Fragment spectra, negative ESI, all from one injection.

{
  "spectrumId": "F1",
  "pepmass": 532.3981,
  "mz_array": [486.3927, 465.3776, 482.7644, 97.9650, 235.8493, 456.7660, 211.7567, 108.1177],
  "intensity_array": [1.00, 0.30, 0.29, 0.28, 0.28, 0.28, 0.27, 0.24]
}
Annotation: Ranked ion formulas (unconfirmed): C32H54NO5-, score 0.23. Precursor loses CH2O2 to 486.3927. The spectrum may be mixed. Observed at 5.6 min. Energy setting: 35.

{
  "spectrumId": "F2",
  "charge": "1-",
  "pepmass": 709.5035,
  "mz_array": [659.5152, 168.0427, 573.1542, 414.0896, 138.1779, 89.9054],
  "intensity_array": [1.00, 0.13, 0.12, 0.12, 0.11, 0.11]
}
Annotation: Ranked ion formulas (unconfirmed): C37H75ClN2O6P-, score 0.11. Observed at 5.3 min. Energy setting: 35.

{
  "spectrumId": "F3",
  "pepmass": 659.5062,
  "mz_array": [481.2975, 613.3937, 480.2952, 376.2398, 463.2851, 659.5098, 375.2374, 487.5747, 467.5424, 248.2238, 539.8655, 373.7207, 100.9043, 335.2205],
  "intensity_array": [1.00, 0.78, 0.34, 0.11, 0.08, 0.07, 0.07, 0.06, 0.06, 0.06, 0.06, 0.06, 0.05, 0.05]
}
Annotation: Tentative composition C36H72N2O6P-. Some main peaks are unassigned, so the spectrum may be mixed. The spectrum may be mixed. Observed at 5.3 min. Energy setting: 35.

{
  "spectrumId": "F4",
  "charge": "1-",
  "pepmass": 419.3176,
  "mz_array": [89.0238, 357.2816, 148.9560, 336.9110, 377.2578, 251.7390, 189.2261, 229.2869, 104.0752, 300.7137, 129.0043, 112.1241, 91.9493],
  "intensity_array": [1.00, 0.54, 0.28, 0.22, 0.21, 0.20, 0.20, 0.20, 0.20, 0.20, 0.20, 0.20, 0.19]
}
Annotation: Ranked ion formulas (unconfirmed): C26H43O4-, score 0.20. Observed at 5.5 min. Energy setting: 35.

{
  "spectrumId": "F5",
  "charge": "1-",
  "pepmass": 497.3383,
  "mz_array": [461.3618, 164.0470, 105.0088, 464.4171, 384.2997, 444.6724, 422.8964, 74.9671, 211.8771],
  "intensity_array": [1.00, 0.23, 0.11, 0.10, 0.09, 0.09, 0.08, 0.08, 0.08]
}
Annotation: Tentative composition C29H50ClO4-. Another ion of the same compound would help confirm this. Observed at 4.9 min. Energy setting: 35.

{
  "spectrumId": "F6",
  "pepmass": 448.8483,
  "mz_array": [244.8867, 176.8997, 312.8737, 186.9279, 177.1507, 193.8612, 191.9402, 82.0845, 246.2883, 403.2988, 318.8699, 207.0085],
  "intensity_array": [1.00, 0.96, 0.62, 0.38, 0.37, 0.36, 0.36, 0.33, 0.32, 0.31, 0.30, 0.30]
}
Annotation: Reads as inorganic or metal-containing ion. The spectrum may be mixed. Observed at 4.9 min. Energy setting: 35.

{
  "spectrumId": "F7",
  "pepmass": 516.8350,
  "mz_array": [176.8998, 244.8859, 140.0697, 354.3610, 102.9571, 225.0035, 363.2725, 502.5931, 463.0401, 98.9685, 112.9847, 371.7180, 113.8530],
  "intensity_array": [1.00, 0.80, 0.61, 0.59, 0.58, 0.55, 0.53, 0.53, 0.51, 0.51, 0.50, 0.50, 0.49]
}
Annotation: Reads as inorganic or metal-containing ion. The spectrum may be mixed. Observed at 5.3 min. Energy setting: 35.

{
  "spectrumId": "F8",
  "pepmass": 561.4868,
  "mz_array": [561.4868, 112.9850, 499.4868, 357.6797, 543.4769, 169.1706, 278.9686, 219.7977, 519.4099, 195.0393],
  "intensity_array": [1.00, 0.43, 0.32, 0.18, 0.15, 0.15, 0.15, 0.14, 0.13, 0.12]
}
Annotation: Tentative composition C36H65O4-. Another ion of the same compound would help confirm this. The spectrum may be mixed. Observed at 5.0 min. Energy setting: 35.

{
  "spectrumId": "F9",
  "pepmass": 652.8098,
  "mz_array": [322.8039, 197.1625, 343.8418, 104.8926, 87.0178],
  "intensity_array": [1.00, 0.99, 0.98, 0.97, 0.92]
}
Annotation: Reads as inorganic or metal-containing ion. Observed at 5.1 min. Energy setting: 35.

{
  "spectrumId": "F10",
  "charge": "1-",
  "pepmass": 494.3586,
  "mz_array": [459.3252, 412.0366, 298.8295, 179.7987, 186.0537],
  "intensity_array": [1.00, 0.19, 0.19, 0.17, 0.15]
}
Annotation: Ranked ion formulas (unconfirmed): C25H53NO6P-, score 0.16. Observed at 5.2 min. Energy setting: 35.

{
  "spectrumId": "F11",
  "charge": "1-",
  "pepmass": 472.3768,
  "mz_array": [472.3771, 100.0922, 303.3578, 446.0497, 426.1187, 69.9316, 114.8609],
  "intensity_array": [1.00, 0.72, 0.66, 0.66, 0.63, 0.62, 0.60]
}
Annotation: Tentative composition C30H50NO3-. Another ion of the same compound would help confirm this. Some main peaks are unassigned, so the spectrum may be mixed. Observed at 5.5 min. Energy setting: 35.

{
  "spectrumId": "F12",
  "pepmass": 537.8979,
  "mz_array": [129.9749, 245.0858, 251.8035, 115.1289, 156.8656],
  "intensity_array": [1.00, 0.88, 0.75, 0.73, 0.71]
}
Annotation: Reads as inorganic or metal-containing ion. Observed at 5.0 min. Energy setting: 35.

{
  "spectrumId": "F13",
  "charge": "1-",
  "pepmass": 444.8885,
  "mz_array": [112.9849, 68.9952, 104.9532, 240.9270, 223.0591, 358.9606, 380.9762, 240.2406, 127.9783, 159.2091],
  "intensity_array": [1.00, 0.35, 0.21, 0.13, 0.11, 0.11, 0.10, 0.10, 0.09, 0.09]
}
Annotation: Reads as inorganic or metal-containing ion. The spectrum may be mixed. Observed at 4.8 min. Energy setting: 35.

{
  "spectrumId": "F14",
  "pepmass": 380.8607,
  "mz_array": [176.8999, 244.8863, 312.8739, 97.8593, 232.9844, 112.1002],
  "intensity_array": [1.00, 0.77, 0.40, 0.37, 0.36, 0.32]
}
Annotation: Reads as inorganic or metal-containing ion. The spectrum may be mixed. Observed at 5.3 min. Energy setting: 35.

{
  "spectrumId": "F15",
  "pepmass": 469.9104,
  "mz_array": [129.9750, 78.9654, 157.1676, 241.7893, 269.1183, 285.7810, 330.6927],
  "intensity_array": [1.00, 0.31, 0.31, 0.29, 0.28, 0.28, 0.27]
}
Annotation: Reads as inorganic or metal-containing ion. Observed at 5.0 min. Energy setting: 35.

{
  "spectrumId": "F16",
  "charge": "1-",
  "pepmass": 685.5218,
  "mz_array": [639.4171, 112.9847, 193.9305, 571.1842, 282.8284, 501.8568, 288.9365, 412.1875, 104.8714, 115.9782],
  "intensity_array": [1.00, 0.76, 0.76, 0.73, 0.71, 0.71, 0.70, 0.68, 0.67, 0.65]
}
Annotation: Reads as inorganic or metal-containing ion. The spectrum may be mixed. Observed at 5.4 min. Energy setting: 35.

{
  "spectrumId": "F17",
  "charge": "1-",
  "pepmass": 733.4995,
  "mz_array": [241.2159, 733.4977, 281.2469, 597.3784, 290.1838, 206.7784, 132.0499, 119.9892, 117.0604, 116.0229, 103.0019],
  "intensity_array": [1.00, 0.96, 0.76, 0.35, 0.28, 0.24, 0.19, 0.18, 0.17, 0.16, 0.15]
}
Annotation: Tentative composition C39H74O10P-. Observed at 5.3 min. Energy setting: 35.

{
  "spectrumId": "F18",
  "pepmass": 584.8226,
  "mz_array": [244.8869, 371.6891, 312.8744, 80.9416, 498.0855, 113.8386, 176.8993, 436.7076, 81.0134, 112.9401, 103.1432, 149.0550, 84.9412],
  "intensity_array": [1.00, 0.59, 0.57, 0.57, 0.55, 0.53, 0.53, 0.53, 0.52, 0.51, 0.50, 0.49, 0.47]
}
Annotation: Reads as inorganic or metal-containing ion. Observed at 5.0 min. Energy setting: 35.

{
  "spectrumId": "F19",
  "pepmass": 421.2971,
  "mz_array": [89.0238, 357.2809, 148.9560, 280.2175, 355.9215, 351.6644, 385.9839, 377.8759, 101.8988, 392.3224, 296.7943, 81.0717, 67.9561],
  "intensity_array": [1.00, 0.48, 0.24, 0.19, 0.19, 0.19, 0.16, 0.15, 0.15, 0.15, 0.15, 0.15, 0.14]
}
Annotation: Ranked ion formulas (unconfirmed): C25H41O5-, score 0.18; C22H45O5S-, score 0.15. Precursor loses CH2O2 + H2O to 357.2809. Observed at 5.3 min. Energy setting: 35.

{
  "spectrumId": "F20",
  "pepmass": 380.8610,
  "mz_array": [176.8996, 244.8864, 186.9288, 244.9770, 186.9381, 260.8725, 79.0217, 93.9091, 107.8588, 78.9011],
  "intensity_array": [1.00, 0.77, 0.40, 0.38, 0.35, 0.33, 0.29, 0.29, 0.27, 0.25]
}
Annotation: Reads as inorganic or metal-containing ion. The spectrum may be mixed. Observed at 4.7 min. Energy setting: 35.

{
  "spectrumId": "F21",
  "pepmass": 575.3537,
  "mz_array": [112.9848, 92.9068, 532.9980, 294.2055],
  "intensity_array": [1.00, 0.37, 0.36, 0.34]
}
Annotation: Tentative composition C31H50F3O6-. Another ion of the same compound would help confirm this. The spectrum may be mixed. Observed at 4.9 min. Energy setting: 35.

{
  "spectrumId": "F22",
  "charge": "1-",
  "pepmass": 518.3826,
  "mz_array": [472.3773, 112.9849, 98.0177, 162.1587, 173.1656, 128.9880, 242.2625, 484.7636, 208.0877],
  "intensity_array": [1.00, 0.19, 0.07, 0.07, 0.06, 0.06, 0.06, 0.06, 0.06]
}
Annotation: Tentative composition C31H52NO5-. This scan alone may not settle the call. Observed at 5.5 min. Energy setting: 35.

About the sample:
Sample origin: Homo sapiens
MS platform: Obitrap ID-X Tribrid
Time: 2-10 days (fresh, pre-placement)
Decomposition stage: Fresh
Method: HILIC, negative ESI, metabolomics
Clinical group: deceased body donor
Material: tibial bone
Title: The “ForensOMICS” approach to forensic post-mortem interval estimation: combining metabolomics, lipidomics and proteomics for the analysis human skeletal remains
